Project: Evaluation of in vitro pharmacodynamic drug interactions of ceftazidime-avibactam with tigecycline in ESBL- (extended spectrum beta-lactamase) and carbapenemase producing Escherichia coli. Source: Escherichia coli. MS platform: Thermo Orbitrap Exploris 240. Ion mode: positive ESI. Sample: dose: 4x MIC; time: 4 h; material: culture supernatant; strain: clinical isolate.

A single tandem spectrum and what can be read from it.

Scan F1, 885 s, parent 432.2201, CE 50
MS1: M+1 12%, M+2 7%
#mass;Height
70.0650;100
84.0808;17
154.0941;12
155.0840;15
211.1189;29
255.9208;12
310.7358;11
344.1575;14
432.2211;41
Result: Low-mass fragments fit 84.0808 C5H10N+, 70.0650 C4H8N+. Often a marker: 84.0808 (lysine or pipecolate immonium), 70.0650 (proline immonium); isomers are possible. Formula: undetermined. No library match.
